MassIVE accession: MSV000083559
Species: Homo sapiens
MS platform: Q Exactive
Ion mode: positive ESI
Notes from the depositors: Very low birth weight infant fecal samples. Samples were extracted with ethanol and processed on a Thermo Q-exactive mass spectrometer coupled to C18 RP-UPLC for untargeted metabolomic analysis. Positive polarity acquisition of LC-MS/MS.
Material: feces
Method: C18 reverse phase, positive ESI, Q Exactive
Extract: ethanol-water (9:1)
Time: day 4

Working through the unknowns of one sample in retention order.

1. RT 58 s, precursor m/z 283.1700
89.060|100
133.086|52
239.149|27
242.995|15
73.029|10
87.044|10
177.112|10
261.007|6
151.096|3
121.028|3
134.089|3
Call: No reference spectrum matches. Formula: undetermined. Low-mass fragments fit 89.060 C4H9O2+, 87.044 C4H7O2+, 73.029 C3H5O2+.

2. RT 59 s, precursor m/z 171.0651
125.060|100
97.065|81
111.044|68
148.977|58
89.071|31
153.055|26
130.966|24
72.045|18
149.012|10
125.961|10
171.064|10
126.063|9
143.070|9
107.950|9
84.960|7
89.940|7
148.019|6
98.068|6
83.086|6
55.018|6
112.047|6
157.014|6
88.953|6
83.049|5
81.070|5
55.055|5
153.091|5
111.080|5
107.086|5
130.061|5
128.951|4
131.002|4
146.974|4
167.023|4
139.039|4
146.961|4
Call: Ion C8H11O4+, likely [M+H]+ of C8H10O4; structure open.
Fragment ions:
- 55.018 C3H3O+
- 55.055 C4H7+
- 81.070 C6H9+ (loss of C2H2O4)
- 83.049 C5H7O+ (loss of C3H4O3)
- 83.086 C6H11+ (loss of C2O4)
- 97.065 C6H9O+ (loss of C2H2O3)
- 111.044 C6H7O2+ (loss of C2H4O2)
- 125.060 C7H9O2+ (loss of CH2O2)
- 143.070 C7H11O3+ (loss of CO)
- 153.055 C8H9O3+ (loss of H2O)
- 171.064 C8H11O4+ (precursor)

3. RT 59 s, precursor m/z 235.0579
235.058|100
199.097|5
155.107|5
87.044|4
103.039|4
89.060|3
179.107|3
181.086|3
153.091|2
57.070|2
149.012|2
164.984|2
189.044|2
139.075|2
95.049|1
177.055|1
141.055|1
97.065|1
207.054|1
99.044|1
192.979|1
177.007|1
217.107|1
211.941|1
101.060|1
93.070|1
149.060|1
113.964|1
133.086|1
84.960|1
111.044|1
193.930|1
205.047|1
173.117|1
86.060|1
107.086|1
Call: Ion formula probably C10H12NaO5+. This ion alone may not settle the call.

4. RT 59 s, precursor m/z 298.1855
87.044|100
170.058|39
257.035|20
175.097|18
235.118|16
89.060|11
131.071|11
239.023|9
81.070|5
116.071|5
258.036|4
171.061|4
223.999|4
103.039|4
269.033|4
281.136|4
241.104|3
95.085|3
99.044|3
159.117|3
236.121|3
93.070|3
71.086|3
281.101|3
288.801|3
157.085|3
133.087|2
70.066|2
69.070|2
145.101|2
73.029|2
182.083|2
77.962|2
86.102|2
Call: Ion C12H28NO7+, likely [M+NH4]+ of C12H24O7; structure open.
Fragment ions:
- 81.070 C6H9+
- 87.044 C4H7O2+
- 89.060 C4H9O2+
- 131.071 C6H11O3+
- 235.118 C10H19O6+ (loss of C2H9NO)

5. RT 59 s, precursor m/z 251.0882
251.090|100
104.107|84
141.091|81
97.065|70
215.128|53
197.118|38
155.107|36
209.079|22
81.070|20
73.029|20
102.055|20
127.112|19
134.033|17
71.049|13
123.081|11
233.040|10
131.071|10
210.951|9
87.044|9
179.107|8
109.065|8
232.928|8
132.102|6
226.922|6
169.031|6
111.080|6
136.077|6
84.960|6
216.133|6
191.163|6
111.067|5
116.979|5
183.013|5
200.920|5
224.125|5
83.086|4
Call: Ion formula probably C11H16NaO5+. This ion alone may not settle the call.
Fragment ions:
- 71.049 C4H7O+
- 73.029 C3H5O2+
- 81.070 C6H9+
- 83.086 C6H11+
- 87.044 C4H7O2+
- 97.065 C6H9O+
- 109.065 C7H9O+
- 111.080 C7H11O+
- 116.979 CH2NaO5+
- 123.081 C8H11O+
- 127.112 C8H15O+
- 131.071 C6H11O3+
- 141.091 C8H13O2+
- 155.107 C9H15O2+ (loss of C2HNaO3)
- 209.079 C9H14NaO4+ (loss of C2H2O)
- 251.090 C11H16NaO5+ (precursor)

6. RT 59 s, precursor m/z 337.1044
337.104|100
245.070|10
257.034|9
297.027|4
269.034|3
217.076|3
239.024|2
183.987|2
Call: Ion formula probably C18H18NaO5+. This scan alone may not settle the call.

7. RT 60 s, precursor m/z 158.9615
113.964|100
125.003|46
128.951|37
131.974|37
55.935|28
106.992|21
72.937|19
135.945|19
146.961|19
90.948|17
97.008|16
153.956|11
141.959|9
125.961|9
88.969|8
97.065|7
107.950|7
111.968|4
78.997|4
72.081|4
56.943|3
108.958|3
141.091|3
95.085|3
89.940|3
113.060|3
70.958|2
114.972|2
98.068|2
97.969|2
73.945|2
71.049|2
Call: Reads as inorganic or metal-containing ion.

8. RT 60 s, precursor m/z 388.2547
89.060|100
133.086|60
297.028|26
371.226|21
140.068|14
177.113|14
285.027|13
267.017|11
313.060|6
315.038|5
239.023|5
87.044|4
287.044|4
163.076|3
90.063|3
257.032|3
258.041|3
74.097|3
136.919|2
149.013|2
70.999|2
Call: Likely Octaethylene glycol, OCCOCCOCCOCCOCCOCCOCCOCCO (C16H34O9, [M+NH4]+). Likely class: Organooxygen compounds. This scan alone may not settle the call.
Possible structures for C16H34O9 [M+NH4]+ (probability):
- Octaethylene glycol, OCCOCCOCCOCCOCCOCCOCCOCCO 0.85
- none of these 0.15
Fragment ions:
- 89.060 C4H9O2+
- 133.086 C6H13O3+
- 177.113 C8H17O4+
- 371.226 C16H35O9+ (loss of NH3)

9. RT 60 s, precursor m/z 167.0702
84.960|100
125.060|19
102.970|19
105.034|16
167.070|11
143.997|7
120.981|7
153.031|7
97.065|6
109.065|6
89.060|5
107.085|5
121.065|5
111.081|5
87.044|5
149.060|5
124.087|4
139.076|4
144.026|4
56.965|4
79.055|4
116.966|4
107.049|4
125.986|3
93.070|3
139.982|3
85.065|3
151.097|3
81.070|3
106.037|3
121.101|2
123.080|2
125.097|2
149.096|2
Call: Ion formula C9H11O3+; adduct and structure open. Some main peaks are unassigned, so the spectrum may be mixed.

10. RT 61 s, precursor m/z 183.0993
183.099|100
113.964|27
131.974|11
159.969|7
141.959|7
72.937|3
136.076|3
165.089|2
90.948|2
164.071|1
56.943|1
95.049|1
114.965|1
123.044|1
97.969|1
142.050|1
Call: Ion formula C6H11N6O+; adduct and structure open. This scan alone may not settle the call.

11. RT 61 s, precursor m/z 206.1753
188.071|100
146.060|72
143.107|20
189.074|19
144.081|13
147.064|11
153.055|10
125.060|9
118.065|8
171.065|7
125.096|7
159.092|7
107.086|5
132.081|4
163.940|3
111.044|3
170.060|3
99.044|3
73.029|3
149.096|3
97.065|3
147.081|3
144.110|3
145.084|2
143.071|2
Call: Ion formula probably C10H24NO3+. This scan alone may not settle the call. Some main peaks are unassigned, so the spectrum may be mixed.

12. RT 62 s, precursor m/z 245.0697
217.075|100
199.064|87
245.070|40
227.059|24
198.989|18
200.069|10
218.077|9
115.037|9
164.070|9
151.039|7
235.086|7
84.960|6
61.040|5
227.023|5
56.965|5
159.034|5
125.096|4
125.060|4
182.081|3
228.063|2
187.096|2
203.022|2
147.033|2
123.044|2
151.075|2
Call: Reads as metal adduct ion.

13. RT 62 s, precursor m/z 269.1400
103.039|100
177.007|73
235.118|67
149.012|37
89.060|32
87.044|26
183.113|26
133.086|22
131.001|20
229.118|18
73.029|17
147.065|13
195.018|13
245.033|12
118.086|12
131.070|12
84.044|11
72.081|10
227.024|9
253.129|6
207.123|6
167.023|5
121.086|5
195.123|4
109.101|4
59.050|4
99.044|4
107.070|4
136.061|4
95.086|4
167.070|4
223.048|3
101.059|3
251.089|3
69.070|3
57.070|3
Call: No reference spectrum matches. Formula: undetermined. Low-mass fragments fit 121.086 C5H13O3+, 103.039 C4H7O3+, 89.060 C4H9O2+, 87.044 C4H7O2+, 84.044 C4H6NO+, 73.029 C3H5O2+, 72.081 C4H10N+.

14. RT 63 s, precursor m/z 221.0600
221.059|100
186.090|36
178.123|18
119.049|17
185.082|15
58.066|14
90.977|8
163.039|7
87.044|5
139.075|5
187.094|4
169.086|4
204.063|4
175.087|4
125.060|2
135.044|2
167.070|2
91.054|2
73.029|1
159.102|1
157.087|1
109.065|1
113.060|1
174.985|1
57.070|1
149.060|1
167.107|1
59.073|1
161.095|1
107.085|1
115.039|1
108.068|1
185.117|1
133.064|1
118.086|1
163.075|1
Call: Ion formula C10H10ClN4+; adduct and structure open. This scan alone may not settle the call.

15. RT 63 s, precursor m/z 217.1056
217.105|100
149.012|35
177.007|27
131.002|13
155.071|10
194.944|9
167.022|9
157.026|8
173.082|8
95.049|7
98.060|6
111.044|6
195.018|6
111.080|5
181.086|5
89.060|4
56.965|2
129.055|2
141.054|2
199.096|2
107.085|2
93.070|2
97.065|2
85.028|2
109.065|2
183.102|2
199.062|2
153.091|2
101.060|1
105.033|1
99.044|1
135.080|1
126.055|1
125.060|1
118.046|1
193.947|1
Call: Ion formula probably C9H14N4NaO+. This scan alone may not settle the call.

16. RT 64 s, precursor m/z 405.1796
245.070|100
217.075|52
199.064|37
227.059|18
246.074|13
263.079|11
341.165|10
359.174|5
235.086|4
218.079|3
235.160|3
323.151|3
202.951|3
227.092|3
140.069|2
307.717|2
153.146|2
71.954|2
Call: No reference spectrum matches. Candidate ion formulas, none certain: C16H29N4O6S+ (92% of fragment height).
